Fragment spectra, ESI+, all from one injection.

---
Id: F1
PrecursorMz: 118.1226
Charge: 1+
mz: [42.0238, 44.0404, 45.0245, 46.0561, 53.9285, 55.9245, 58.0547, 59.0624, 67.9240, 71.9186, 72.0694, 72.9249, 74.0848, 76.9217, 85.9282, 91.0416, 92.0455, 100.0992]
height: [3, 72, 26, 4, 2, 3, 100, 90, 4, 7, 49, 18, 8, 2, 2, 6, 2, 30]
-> Ion formula probably C6H16NO+. Much of the strong signal is not assigned to this ion.

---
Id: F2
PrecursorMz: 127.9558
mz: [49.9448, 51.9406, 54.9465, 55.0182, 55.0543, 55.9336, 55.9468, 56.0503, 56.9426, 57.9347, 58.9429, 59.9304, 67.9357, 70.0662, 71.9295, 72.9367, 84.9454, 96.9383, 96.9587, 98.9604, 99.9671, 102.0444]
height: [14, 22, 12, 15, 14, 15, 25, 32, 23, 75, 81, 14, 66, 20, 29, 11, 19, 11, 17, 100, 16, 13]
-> Reads as inorganic or metal-containing ion. Estimated probability 0.80.

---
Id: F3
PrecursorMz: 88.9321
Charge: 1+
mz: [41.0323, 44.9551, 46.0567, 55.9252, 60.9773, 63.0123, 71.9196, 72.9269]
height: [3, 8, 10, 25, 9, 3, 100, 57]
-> Reads as inorganic or metal-containing ion. Estimated probability 0.80.

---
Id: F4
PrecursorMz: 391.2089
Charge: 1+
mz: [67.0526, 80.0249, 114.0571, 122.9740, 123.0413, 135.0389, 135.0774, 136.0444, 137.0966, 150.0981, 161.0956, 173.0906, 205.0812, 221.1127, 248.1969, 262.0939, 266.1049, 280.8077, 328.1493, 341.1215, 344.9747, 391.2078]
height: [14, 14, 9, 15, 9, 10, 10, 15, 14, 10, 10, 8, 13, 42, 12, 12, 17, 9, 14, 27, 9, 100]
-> Fragments: 221.1127 C11H18NaO3+, 137.0966 C9H13O+, 135.0774 C7H12NaO+. Ion formula probably C20H32NaO6+.

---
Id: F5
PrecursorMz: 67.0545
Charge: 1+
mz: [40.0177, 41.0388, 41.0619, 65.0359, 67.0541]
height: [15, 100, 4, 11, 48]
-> Ion formula probably C5H7+. Estimated probability 0.89.

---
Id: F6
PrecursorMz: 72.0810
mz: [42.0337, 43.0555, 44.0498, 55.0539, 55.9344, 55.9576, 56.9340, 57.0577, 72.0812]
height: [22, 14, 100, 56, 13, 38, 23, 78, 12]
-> Mass differences fit NH3 to 55.0539, C2H4 to 44.0498. Ion formula probably C4H10N+. Estimated probability 0.64.

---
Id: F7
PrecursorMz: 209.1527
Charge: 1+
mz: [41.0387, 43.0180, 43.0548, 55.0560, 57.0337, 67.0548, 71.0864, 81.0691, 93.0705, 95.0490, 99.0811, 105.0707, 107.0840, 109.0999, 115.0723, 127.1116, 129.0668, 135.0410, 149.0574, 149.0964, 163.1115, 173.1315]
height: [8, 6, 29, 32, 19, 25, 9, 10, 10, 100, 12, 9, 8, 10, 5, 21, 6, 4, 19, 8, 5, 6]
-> Assigned ions: 95.0490 C6H7O+, 43.0548 C3H7+. Likely formula C13H20O2 ([M+H]+, ion C13H21O2+). Estimated probability 0.87.

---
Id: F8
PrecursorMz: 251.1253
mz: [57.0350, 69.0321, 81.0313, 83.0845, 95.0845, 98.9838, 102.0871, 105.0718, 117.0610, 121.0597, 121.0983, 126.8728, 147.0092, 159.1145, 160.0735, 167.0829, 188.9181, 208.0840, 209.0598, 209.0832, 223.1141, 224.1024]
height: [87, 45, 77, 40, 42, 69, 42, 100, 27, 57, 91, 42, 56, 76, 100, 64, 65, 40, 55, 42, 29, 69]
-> Ion formula probably C12H20NaO4+. A better scan would help confirm this.

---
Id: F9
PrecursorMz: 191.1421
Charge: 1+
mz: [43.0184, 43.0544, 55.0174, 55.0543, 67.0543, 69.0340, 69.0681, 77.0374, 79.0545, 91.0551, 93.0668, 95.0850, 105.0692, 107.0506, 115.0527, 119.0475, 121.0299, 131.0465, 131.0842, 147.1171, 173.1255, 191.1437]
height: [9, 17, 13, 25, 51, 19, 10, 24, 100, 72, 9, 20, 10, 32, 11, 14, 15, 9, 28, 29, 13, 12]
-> Likely formula C13H18O ([M+H]+, ion C13H19O+). Estimated probability 0.83.

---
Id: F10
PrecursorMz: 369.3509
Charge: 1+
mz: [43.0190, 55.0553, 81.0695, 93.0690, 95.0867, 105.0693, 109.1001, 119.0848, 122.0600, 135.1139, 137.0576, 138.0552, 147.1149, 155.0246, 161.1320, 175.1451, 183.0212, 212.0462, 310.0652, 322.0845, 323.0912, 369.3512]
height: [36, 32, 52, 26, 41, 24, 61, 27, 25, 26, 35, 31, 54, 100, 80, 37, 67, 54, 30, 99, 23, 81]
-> Small ions: 161.1320 C12H17+, 81.0695 C6H9+, 43.0190 C2H3O+.

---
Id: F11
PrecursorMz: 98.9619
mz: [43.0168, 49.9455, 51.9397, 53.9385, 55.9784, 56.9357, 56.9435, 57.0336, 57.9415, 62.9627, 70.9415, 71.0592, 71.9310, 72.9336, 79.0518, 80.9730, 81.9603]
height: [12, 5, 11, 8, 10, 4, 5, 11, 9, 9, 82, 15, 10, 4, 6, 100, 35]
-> Reads as inorganic or metal-containing ion. Estimated probability 0.80.

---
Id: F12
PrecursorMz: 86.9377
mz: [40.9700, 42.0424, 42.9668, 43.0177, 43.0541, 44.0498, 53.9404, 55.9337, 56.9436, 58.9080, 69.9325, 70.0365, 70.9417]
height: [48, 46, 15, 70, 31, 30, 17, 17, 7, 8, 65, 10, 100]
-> Unknown.

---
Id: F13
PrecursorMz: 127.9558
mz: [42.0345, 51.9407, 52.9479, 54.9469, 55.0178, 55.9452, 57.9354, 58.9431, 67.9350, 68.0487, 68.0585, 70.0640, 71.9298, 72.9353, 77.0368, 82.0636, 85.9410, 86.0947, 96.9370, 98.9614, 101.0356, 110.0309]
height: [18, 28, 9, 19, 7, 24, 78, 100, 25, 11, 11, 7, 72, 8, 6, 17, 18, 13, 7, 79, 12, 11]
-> Reads as inorganic or metal-containing ion. Estimated probability 0.80.

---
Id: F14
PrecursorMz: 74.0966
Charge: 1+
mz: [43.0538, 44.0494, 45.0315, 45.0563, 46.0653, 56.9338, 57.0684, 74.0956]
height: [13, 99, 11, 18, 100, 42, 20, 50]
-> Mass differences fit C2H4 to 46.0653, CH5N to 43.0538. Ion formula probably C4H12N+. Possibly formed in the source. Estimated probability 0.50.

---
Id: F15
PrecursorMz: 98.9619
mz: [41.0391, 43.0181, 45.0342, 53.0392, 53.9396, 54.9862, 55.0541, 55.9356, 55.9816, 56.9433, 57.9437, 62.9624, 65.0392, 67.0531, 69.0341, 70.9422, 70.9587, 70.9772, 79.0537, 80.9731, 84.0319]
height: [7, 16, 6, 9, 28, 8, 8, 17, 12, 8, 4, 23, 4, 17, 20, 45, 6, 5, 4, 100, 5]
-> Reads as inorganic or metal-containing ion. Estimated probability 0.80.

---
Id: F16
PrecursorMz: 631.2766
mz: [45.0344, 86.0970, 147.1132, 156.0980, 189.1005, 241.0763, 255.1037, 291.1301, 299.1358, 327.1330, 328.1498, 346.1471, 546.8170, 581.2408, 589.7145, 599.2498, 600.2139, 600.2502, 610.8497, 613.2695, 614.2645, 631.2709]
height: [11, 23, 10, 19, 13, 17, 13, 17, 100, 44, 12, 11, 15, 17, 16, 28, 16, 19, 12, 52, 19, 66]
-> Mass differences fit H2O to 613.2695, CH4O to 599.2498. Small ions: 86.0970 C5H12N+, 45.0344 C2H5O+. Tentative formulas, best first: C37H40N2NaO6+ (score 0.22, explains 79%).

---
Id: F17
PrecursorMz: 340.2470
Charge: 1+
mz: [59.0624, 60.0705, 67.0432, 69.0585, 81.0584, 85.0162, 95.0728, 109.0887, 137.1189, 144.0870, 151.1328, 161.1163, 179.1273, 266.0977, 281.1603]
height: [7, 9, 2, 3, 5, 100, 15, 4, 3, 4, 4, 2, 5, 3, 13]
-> Tentative formulas, best first: C19H34NO4+ (score 0.62, explains 59%).

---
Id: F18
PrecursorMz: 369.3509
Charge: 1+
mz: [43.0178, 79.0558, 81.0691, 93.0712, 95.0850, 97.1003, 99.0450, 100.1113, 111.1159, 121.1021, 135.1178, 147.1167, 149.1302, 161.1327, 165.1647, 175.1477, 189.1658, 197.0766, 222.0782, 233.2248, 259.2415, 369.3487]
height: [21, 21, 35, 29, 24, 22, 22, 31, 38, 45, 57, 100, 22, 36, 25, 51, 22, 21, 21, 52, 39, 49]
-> [M+H-H2O]+ of C27H46O; a weak lead is Cholesterol, CC(C)CCCC(C)C1CCC2C3CC=C4CC(O)CCC4(C)C3CCC12C or something close to it. Likely class: Steroids and steroid derivatives. Estimated probability 0.54.
Possible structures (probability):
- CCCCCCC(C)C1CCC2C3CC=C4CC(O)CCC4(C)C3CCC12C as [M+H-H2O]+, p=4%
- Cholesterol, CC(C)CCCC(C)C1CCC2C3CC=C4CC(O)CCC4(C)C3CCC12C as [M+H-H2O]+, p=4%
- 5-beta-cholestan-3-beta,6-beta-diol, CC(C)CCCC(C)C1CCC2C3CC(O)C4CC(O)CCC4(C)C3CCC12C as [M+H-2H2O]+, p=3%
- CC(CCC(C)(C)C)C1CCC2C3CC=C4CC(O)CCC4(C)C3CCC12C as [M+H-H2O]+, p=3%
- none of these, p=86%

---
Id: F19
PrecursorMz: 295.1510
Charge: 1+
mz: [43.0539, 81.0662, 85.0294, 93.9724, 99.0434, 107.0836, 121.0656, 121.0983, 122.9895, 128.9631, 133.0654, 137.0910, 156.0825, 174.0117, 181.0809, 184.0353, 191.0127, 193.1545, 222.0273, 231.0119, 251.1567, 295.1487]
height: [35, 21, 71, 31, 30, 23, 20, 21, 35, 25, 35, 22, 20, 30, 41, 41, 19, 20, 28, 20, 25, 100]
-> Small ions: 85.0294 C4H5O2+, 43.0539 C3H7+.

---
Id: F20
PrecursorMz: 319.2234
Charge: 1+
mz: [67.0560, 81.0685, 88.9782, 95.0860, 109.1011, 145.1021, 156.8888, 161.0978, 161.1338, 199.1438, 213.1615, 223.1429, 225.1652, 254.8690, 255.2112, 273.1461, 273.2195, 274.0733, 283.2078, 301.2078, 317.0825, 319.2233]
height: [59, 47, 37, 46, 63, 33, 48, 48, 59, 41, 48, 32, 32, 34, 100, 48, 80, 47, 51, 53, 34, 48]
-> Mass differences fit CH2O2 to 273.2195. Small ions: 145.1021 C11H13+, 109.1011 C8H13+, 95.0860 C7H11+.

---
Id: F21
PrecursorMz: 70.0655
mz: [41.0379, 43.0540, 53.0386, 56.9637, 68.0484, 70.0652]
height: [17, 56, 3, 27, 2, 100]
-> Mass differences fit HCN to 43.0540. Fragment formulas: 53.0386 C4H5+, 43.0540 C3H7+, 41.0379 C3H5+. The ion is C4H8N+. Estimated probability 0.98.

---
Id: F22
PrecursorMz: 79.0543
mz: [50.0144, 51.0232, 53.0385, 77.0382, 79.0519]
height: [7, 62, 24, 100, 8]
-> Mass differences fit C2H4 to 51.0232. Ion formula probably C6H7+.

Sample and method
Sample origin: Homo sapiens
Acquired on: 6545 Q-TOF LC/MS
Study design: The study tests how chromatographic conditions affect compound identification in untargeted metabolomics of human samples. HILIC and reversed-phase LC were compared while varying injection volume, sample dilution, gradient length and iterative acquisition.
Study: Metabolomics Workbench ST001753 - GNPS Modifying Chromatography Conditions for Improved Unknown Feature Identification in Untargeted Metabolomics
